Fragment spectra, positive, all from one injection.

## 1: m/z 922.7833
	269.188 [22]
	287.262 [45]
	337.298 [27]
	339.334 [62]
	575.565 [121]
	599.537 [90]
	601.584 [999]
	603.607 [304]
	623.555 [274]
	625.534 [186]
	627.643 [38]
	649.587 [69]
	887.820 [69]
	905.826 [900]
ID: Tentative composition C59H104NO6+. Elutes at 1635 s.

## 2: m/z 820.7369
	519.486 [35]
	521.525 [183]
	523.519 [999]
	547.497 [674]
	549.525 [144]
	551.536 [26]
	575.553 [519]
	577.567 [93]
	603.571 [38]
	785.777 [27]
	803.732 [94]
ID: Tentative composition C51H98NO6+. A better scan would help confirm this. Elutes at 1637 s.

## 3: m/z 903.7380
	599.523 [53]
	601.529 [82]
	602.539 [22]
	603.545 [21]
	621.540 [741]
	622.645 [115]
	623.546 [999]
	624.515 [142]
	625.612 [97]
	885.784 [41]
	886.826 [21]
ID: Composition C57H100NaO6+; not identified further. A better scan would help confirm this. Elutes at 1640 s.

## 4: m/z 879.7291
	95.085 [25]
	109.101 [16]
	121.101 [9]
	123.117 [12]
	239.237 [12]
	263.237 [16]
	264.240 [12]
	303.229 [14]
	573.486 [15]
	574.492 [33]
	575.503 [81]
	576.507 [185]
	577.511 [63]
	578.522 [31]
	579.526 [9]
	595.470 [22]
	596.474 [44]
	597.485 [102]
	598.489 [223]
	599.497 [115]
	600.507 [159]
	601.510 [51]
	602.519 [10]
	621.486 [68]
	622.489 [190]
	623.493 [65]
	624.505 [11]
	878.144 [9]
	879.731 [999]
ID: By mass alone: 123.117 C9H15+, 109.101 C8H13+, 95.085 C7H11+. No formula scored well. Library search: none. Elutes at 1642 s.

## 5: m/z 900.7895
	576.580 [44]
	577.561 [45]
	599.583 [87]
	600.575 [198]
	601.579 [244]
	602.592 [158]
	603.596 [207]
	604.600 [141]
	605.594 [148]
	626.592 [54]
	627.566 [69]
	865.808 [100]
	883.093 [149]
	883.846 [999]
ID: Tentative composition C57H104NO6+. What was isolated is the M+2 isotope of that ion. Elutes at 1646 s.

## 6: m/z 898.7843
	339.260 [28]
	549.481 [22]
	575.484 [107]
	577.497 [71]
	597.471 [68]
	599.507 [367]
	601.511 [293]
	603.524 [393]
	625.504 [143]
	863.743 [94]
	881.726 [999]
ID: Composition C57H104NO6+; not identified further. Elutes at 1648 s.

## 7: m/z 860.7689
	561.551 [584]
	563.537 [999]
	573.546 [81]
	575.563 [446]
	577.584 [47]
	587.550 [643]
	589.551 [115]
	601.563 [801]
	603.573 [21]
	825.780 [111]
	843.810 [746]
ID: Tentative composition C54H102NO6+. Elutes at 1648 s.

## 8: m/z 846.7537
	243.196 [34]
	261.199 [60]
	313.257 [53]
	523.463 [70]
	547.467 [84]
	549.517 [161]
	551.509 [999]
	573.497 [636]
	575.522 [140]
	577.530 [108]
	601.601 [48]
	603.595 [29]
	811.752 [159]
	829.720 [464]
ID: Tentative composition C53H100NO6+. Elutes at 1648 s.

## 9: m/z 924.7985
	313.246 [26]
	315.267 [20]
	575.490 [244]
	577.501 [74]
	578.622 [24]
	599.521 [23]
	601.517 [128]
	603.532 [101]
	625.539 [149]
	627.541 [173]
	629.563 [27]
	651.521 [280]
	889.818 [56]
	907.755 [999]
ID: Composition C59H106NO6+; not identified further. Elutes at 1650 s.

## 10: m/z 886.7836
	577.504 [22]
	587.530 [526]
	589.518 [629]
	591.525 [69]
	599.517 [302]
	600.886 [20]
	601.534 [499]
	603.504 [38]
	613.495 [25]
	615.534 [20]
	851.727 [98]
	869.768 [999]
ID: Composition C56H104NO6+; not identified further. A better scan would help confirm this. Elutes at 1650 s.

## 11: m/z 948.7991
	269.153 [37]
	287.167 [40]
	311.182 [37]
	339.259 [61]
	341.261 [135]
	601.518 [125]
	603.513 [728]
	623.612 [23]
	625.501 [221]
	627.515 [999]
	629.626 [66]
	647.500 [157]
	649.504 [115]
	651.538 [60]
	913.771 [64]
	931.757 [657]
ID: Composition C61H106NO6+; not identified further. A better scan would help confirm this. Elutes at 1650 s.

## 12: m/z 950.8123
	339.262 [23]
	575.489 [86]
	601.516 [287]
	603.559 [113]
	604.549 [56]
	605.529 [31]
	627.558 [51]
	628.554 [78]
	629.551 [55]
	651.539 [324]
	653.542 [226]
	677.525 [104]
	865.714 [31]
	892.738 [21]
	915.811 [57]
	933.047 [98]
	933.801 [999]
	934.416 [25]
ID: Composition C61H108NO6+; not identified further. A better scan would help confirm this. Some main peaks are unassigned, so the spectrum may be mixed. Elutes at 1651 s.

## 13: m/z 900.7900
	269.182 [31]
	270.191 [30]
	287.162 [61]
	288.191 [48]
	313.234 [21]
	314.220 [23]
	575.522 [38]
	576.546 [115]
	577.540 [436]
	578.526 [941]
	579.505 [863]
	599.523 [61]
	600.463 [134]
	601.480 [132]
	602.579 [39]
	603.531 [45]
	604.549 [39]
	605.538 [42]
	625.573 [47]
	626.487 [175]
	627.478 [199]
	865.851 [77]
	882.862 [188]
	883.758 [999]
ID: Tentative composition C57H104NO6+. What was isolated is the M+2 isotope of that ion. Elutes at 1654 s.

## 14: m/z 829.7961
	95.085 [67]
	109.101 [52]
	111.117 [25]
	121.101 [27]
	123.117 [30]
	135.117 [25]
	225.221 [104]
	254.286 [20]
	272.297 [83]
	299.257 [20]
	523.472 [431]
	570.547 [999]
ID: By mass alone: 109.101 C8H13+, 95.085 C7H11+. No formula scored well. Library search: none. Elutes at 1655 s.

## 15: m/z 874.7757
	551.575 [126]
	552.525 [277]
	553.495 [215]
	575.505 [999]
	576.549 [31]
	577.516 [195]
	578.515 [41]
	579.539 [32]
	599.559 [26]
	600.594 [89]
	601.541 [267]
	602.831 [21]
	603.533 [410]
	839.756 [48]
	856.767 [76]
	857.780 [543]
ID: Tentative composition C55H102NO6+. What was isolated is the M+2 isotope of that ion. Elutes at 1655 s.

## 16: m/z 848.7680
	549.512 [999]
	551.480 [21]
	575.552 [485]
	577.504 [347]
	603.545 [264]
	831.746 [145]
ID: Tentative composition C53H102NO6+. Elutes at 1657 s.

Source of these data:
Organism or sample type: Homo sapiens
Mass spectrometer: LTQ Velos ETD
Clinical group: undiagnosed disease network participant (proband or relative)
Method: LC-MS/MS lipidomics positive mode
Material: blood plasma
Study: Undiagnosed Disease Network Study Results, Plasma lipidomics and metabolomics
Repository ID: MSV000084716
